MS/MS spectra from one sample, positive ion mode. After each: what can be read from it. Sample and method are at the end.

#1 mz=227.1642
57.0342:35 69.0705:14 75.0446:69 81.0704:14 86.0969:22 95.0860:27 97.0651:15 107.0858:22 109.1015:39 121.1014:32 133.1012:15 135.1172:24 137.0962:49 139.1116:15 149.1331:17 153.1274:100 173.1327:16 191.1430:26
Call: Precursor loses 2 H2O to 191.1430, 3 H2O to 173.1327. Low-mass fragments fit 153.1274 C10H17O+, 149.1331 C11H17+, 137.0962 C9H13O+, 135.1172 C10H15+, 121.1014 C9H13+, 109.1015 C8H13+, 107.0858 C8H11+, 97.0651 C6H9O+, 95.0860 C7H11+, 81.0704 C6H9+, 75.0446 C3H7O2+, 69.0705 C5H9+. No confident formula. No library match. RT 6.1 min.

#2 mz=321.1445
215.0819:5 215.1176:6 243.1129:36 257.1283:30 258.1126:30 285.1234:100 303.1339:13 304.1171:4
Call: Ion C16H21N2O5+, likely [M+H]+ of C16H20N2O5; structure open. RT 6.1 min.
Peak formulas, by exact mass: 215.0819 C12H11N2O2+ (loss of C4H10O3); 215.1176 C13H15N2O+ (loss of C3H6O4); 243.1129 C14H15N2O2+ (loss of C2H6O3); 257.1283 C15H17N2O2+ (loss of CH2O2 + H2O); 258.1126 C15H16NO3+ (loss of CH5NO2); 285.1234 C16H17N2O3+ (loss of 2 H2O); 303.1339 C16H19N2O4+ (loss of H2O)

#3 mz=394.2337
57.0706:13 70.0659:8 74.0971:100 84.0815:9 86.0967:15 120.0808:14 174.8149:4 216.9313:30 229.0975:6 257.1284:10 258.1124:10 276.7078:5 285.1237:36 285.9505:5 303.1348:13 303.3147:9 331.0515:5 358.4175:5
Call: Low-mass fragments fit 120.0808 C8H10N+, 86.0967 C5H12N+, 74.0971 C4H12N+. No confident formula. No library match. RT 6.1 min.

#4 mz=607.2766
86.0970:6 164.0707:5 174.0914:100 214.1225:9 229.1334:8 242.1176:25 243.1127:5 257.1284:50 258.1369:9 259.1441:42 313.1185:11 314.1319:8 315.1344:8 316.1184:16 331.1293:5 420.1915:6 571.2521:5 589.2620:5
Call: Low-mass fragments fit 174.0914 C11H12NO+, 86.0970 C5H12N+. No confident formula. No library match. RT 6.1 min.

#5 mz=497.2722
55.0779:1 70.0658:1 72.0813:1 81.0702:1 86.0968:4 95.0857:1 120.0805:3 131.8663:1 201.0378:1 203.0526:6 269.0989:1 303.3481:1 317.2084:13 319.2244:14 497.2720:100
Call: Best ion formula, uncertain: C22H37N6O7+. This spectrum alone may not be enough to confirm it. RT 6.1 min.
Peak formulas, by exact mass: 70.0658 C4H8N+; 72.0813 C4H10N+; 81.0702 C6H9+; 86.0968 C5H12N+; 95.0857 C7H11+; 120.0805 C8H10N+; 497.2720 C22H37N6O7+ precursor
Candidates for C22H36N6O7 [M+H]+, with the chance of each: CCC(C)C(NC(=O)C1CCCN1C(=O)CN)C(=O)N1CCCC1C(=O)NC(CC(N)=O)C(=O)O 0.11; CC(C)CC(NC(=O)C1CCCN1C(=O)CN)C(=O)N1CCCC1C(=O)NC(CC(N)=O)C(=O)O (in silico) 0.03; none of these 0.86

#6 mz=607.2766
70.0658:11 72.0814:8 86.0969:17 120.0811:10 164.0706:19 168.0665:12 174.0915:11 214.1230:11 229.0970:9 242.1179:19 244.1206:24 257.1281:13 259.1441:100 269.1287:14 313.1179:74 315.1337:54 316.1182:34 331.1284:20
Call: Low-mass fragments fit 174.0915 C11H12NO+, 120.0811 C8H10N+, 86.0969 C5H12N+, 72.0814 C4H10N+, 70.0658 C4H8N+. Possible markers: 86.0969 (leucine or isoleucine immonium). No confident formula. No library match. RT 6.2 min.

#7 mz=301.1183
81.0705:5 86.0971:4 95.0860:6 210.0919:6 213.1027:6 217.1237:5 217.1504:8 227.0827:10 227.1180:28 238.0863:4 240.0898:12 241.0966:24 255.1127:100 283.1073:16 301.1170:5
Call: Ion C16H17N2O4+, likely [M+H]+ of C16H16N2O4; structure open. RT 6.2 min.
Peak formulas, by exact mass: 81.0705 C6H9+; 95.0860 C7H11+; 210.0919 C14H12NO+ (loss of C2H5NO3); 213.1027 C13H13N2O+ (loss of C3H4O3); 217.1237 C14H17O2+ (loss of C2N2O2); 227.0827 C13H11N2O2+ (loss of C3H6O2); 227.1180 C14H15N2O+ (loss of C2H2O3); 238.0863 C15H12NO2+ (loss of CH5NO2); 240.0898 C14H12N2O2+•; 255.1127 C15H15N2O2+ (loss of CH2O2); 301.1170 C16H17N2O4+ precursor
Candidates for C16H16N2O4 [M+H]+, with the chance of each: C=CC1=C(C)C(=CC2=C(C)C(=CCC(=O)O)C(=O)N2)NC1=O (in silico) 0.05; C=CC1=C(C)C(=O)NC1=CC1=C(C)C(=CCC(=O)O)C(=O)N1 (in silico) 0.05; none of these 0.90

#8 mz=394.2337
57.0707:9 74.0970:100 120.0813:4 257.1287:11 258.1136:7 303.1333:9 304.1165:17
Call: Low-mass fragments fit 74.0970 C4H12N+. Formula candidates: C20H32N3O5+ (38% of fragment height). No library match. RT 6.2 min.

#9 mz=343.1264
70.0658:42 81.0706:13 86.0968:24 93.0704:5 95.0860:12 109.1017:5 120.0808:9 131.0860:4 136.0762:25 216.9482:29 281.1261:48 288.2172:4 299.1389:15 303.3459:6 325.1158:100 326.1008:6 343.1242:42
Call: Ion formula C16H20N2NaO5+; adduct and structure open. Another ion of the same compound would help confirm this. RT 6.3 min.
Peak formulas, by exact mass: 70.0658 C4H8N+; 81.0706 C6H9+; 86.0968 C5H12N+; 93.0704 C7H9+; 95.0860 C7H11+; 109.1017 C8H13+; 120.0808 C8H10N+; 131.0860 C10H11+; 136.0762 C8H10NO+; 281.1261 C15H18N2NaO2+ (loss of CH2O3); 326.1008 C16H17NNaO5+ (loss of NH3); 343.1242 C16H20N2NaO5+ precursor

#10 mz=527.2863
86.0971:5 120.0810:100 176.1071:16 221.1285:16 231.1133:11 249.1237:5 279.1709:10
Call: Best ion formula, uncertain: C28H39N4O6+. RT 6.3 min.
Peak formulas, by exact mass: 86.0971 C5H12N+; 120.0810 C8H10N+; 176.1071 C11H14NO+; 221.1285 C12H17N2O2+; 231.1133 C13H15N2O2+; 249.1237 C13H17N2O3+; 279.1709 C15H23N2O3+

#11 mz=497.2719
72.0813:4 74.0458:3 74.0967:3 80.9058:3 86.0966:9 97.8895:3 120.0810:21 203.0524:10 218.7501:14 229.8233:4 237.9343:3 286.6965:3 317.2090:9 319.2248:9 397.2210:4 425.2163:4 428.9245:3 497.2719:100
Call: Precursor loses C6H12O6 to 317.2090. Low-mass fragments fit 120.0810 C8H10N+, 86.0966 C5H12N+, 74.0967 C4H12N+, 72.0813 C4H10N+. Possible markers: 120.0810 (phenylalanine immonium), 86.0966 (leucine or isoleucine immonium). No confident formula. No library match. RT 6.4 min.

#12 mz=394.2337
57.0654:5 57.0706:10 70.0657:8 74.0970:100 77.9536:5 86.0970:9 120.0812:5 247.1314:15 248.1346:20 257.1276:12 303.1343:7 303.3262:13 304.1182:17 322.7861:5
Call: Low-mass fragments fit 120.0812 C8H10N+, 86.0970 C5H12N+, 74.0970 C4H12N+, 70.0657 C4H8N+. Formula candidates: C20H32N3O5+ (36% of fragment height). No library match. RT 6.4 min.

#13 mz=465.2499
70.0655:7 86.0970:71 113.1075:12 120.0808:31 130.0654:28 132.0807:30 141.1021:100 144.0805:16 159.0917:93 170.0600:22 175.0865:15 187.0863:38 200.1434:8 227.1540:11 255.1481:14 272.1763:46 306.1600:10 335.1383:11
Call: [M+H]+ of C26H32N4O4; a weak lead is CCC(C)C(N)C(=O)NC(Cc1c[nH]c2ccccc12)C(=O)NC(Cc1ccccc1)C(=O)O or something close to it. Likely class: Polypeptides. RT 6.5 min.
Peak formulas, by exact mass: 70.0655 C4H8N+; 86.0970 C5H12N+; 113.1075 C6H13N2+; 120.0808 C8H10N+; 130.0654 C9H8N+; 132.0807 C9H10N+; 141.1021 C7H13N2O+; 144.0805 C10H10N+; 159.0917 C10H11N2+; 170.0600 C11H8NO+; 175.0865 C10H11N2O+; 187.0863 C11H11N2O+; 200.1434 C14H18N+; 227.1540 C15H19N2+; 255.1481 C13H21NO4+•; 272.1763 C16H22N3O+ (loss of C10H11NO3); 306.1600 C19H20N3O+ (loss of C7H13NO3)
Candidates for C26H32N4O4 [M+H]+, with the chance of each: CCC(C)C(N)C(=O)NC(Cc1c[nH]c2ccccc12)C(=O)NC(Cc1ccccc1)C(=O)O 0.52; CC(C)CC(N)C(=O)NC(Cc1c[nH]c2ccccc12)C(=O)NC(Cc1ccccc1)C(=O)O 0.04; none of these 0.44

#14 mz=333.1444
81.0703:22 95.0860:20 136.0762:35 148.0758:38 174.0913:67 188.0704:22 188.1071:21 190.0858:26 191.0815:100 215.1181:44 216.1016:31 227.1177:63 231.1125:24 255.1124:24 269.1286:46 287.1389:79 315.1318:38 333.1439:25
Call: Ion C17H21N2O5+, likely [M+H]+ of C17H20N2O5; structure open. RT 6.6 min.
Peak formulas, by exact mass: 81.0703 C6H9+; 95.0860 C7H11+; 136.0762 C8H10NO+ (loss of C9H11NO4); 148.0758 C9H10NO+ (loss of C8H11NO4); 174.0913 C11H12NO+ (loss of C6H9NO4); 188.0704 C11H10NO2+ (loss of C6H11NO3); 188.1071 C12H14NO+ (loss of C5H7NO4); 190.0858 C11H12NO2+ (loss of C6H9NO3); 191.0815 C10H11N2O2+ (loss of C7H10O3); 215.1181 C13H15N2O+ (loss of C4H6O4); 216.1016 C13H14NO2+ (loss of C4H7NO3); 227.1177 C14H15N2O+ (loss of C3H6O4); 231.1125 C13H15N2O2+ (loss of C4H6O3); 269.1286 C16H17N2O2+ (loss of CH2O2 + H2O); 287.1389 C16H19N2O3+ (loss of CH2O2); 333.1439 C17H21N2O5+ precursor

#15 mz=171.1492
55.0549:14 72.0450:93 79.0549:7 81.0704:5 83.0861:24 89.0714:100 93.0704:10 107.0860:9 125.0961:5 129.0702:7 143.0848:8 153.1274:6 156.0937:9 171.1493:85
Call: Ion C9H19N2O+, likely [M+H]+ of C9H18N2O; structure open. RT 6.6 min.
Peak formulas, by exact mass: 55.0549 C4H7+ (loss of C5H12N2O); 72.0450 C3H6NO+ (loss of C6H13N); 79.0549 C6H7+ (loss of C3H12N2O); 81.0704 C6H9+ (loss of C3H10N2O); 83.0861 C6H11+ (loss of C3H8N2O); 89.0714 C3H9N2O+ (loss of C6H10); 93.0704 C7H9+ (loss of C2H10N2O); 107.0860 C8H11+ (loss of CH8N2O); 125.0961 C8H13O+ (loss of CH6N2); 171.1493 C9H19N2O+ precursor
Candidates for C9H18N2O [M+H]+, with the chance of each: 3-Cyclohexyl-1,1-dimethylurea, CN(C)C(=O)NC1CCCCC1 0.48; none of these 0.52

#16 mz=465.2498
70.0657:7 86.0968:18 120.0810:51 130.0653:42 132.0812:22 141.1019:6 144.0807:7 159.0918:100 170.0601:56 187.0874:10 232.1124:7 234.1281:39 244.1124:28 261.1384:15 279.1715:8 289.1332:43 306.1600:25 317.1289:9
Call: [M+H]+ of C26H32N4O4; a weak lead is CC(C)CC(NC(=O)C(Cc1ccccc1)NC(=O)C(N)Cc1c[nH]c2ccccc12)C(=O)O or something close to it. Likely class: Polypeptides. RT 6.6 min.
Peak formulas, by exact mass: 70.0657 C4H8N+; 86.0968 C5H12N+; 120.0810 C8H10N+; 130.0653 C9H8N+; 132.0812 C9H10N+; 141.1019 C7H13N2O+; 144.0807 C10H10N+; 159.0918 C10H11N2+; 170.0601 C11H8NO+; 187.0874 C11H11N2O+; 232.1124 C17H14N+; 234.1281 C17H16N+; 244.1124 C18H14N+; 261.1384 C18H17N2+; 279.1715 C15H23N2O3+ (loss of C11H10N2O); 306.1600 C19H20N3O+ (loss of C7H13NO3); 317.1289 C20H17N2O2+ (loss of C6H16N2O2)
Candidates for C26H32N4O4 [M+H]+, with the chance of each: CC(C)CC(NC(=O)C(Cc1ccccc1)NC(=O)C(N)Cc1c[nH]c2ccccc12)C(=O)O 0.18; CCC(C)C(NC(=O)C(Cc1ccccc1)NC(=O)C(N)Cc1c[nH]c2ccccc12)C(=O)O 0.10; none of these 0.72

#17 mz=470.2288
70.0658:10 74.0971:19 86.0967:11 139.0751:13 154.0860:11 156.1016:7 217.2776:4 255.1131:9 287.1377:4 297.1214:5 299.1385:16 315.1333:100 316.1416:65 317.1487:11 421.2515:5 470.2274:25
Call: Low-mass fragments fit 86.0967 C5H12N+, 74.0971 C4H12N+, 70.0658 C4H8N+. No confident formula. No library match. RT 6.6 min.

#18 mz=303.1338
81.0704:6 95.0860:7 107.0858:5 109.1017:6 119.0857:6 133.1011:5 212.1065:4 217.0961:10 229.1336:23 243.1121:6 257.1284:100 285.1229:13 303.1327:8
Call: Ion C16H19N2O4+, likely [M+H]+ of C16H18N2O4; structure open. RT 6.6 min.
Peak formulas, by exact mass: 81.0704 C6H9+; 95.0860 C7H11+; 107.0858 C8H11+ (loss of C8H8N2O4); 109.1017 C8H13+ (loss of C8H6N2O4); 119.0857 C9H11+ (loss of C7H8N2O4); 133.1011 C10H13+ (loss of C6H6N2O4); 229.1336 C14H17N2O+ (loss of C2H2O3); 257.1284 C15H17N2O2+ (loss of CH2O2); 303.1327 C16H19N2O4+ precursor
Candidates for C16H18N2O4 [M+H]+, with the chance of each: C=CC1=C(C)C(=CC2=C(C)C(CCC(=O)O)C(=O)N2)NC1=O 0.10; CCC1=C(C)C(=O)NC1=CC1=NC(=O)C(CCC(=O)O)=C1C (in silico) 0.07; none of these 0.83

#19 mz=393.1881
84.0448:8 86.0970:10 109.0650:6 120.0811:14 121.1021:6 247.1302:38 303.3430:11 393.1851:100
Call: Precursor loses C6H10O4 to 247.1302. Low-mass fragments fit 120.0811 C8H10N+, 109.0650 C7H9O+, 86.0970 C5H12N+, 84.0448 C4H6NO+. Possible markers: 120.0811 (phenylalanine immonium), 86.0970 (leucine or isoleucine immonium), 84.0448 (glutamate or glutamine fragment). No confident formula. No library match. RT 6.7 min.

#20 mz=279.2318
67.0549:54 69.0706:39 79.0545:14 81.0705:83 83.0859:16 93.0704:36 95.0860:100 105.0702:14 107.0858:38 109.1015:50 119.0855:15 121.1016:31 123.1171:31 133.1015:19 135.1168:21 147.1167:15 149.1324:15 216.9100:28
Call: Low-mass fragments fit 135.1168 C10H15+, 133.1015 C10H13+, 123.1171 C9H15+, 121.1016 C9H13+, 119.0855 C9H11+, 109.1015 C8H13+, 107.0858 C8H11+, 105.0702 C8H9+, 95.0860 C7H11+, 93.0704 C7H9+, 83.0859 C6H11+, 81.0705 C6H9+, 79.0545 C6H7+. No confident formula. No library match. RT 6.8 min.

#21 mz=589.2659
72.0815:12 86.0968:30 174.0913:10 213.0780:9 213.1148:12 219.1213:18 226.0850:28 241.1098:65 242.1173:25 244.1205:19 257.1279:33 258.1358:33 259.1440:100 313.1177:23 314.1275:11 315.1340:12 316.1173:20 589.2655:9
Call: Low-mass fragments fit 86.0968 C5H12N+. Possible markers: 86.0968 (leucine or isoleucine immonium). No confident formula. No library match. RT 6.8 min.

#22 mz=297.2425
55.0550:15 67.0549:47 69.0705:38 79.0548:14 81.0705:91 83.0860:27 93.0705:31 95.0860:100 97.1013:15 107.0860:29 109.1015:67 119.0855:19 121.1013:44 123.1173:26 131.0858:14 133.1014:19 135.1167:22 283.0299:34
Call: A weak lead: FA 18:1;O2, C18H34O4, [M+H-H2O]+. RT 6.9 min.
Peak formulas, by exact mass: 55.0550 C4H7+; 67.0549 C5H7+; 69.0705 C5H9+; 79.0548 C6H7+; 81.0705 C6H9+; 83.0860 C6H11+; 93.0705 C7H9+; 95.0860 C7H11+; 97.1013 C7H13+; 107.0860 C8H11+ (loss of C10H22O3); 109.1015 C8H13+ (loss of C10H20O3); 119.0855 C9H11+ (loss of C9H22O3); 121.1013 C9H13+ (loss of C9H20O3); 123.1173 C9H15+ (loss of C9H18O3); 131.0858 C10H11+ (loss of C8H22O3); 133.1014 C10H13+ (loss of C8H20O3); 135.1167 C10H15+ (loss of C8H18O3)

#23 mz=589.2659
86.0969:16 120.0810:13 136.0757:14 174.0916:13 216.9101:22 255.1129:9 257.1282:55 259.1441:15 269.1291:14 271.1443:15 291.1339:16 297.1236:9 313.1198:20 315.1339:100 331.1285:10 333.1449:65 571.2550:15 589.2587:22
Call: Low-mass fragments fit 136.0757 C8H10NO+, 120.0810 C8H10N+, 86.0969 C5H12N+. Possible markers: 86.0969 (leucine or isoleucine immonium). No confident formula. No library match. RT 6.9 min.

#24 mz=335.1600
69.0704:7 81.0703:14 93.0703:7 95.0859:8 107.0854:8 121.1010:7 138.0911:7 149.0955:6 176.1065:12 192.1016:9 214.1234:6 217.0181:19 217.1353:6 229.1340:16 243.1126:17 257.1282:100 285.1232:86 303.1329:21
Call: Ion C17H23N2O5+, likely [M+H]+ of C17H22N2O5; structure open. RT 6.9 min.
Peak formulas, by exact mass: 69.0704 C5H9+; 81.0703 C6H9+; 93.0703 C7H9+; 95.0859 C7H11+; 107.0854 C8H11+; 121.1010 C9H13+; 138.0911 C8H12NO+ (loss of C9H11NO4); 149.0955 C10H13O+ (loss of C7H10N2O4); 176.1065 C11H14NO+ (loss of C6H9NO4); 192.1016 C11H14NO2+ (loss of C6H9NO3); 214.1234 C14H16NO+ (loss of C3H7NO4); 229.1340 C14H17N2O+ (loss of C3H6O4); 243.1126 C14H15N2O2+ (loss of C3H8O3); 257.1282 C15H17N2O2+ (loss of C2H6O3); 285.1232 C16H17N2O3+ (loss of CH6O2)

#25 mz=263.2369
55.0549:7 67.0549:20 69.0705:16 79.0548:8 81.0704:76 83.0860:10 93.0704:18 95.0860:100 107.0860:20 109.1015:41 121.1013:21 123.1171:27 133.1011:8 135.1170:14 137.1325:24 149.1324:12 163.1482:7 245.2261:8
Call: Ion formula C18H31O+; adduct and structure open. Likely class: Fatty Acyls. RT 6.9 min.
Peak formulas, by exact mass: 55.0549 C4H7+; 67.0549 C5H7+ (loss of C13H24O); 69.0705 C5H9+ (loss of C13H22O); 79.0548 C6H7+ (loss of C12H24O); 81.0704 C6H9+ (loss of C12H22O); 83.0860 C6H11+ (loss of C12H20O); 93.0704 C7H9+ (loss of C11H22O); 95.0860 C7H11+ (loss of C11H20O); 107.0860 C8H11+ (loss of C10H20O); 109.1015 C8H13+ (loss of C10H18O); 121.1013 C9H13+ (loss of C9H18O); 123.1171 C9H15+ (loss of C9H16O); 133.1011 C10H13+ (loss of C8H18O); 135.1170 C10H15+ (loss of C8H16O); 137.1325 C10H17+ (loss of C8H14O); 149.1324 C11H17+ (loss of C7H14O); 163.1482 C12H19+ (loss of C6H12O); 245.2261 C18H29+ (loss of H2O)

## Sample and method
Organism or sample type: Chlorogloeopsis fritschii PCC 6912
Mass spectrometer: Q Exactive HF
Extract: solid phase extraction
Material: culture supernatant
Setting: shaking flask culture
Study: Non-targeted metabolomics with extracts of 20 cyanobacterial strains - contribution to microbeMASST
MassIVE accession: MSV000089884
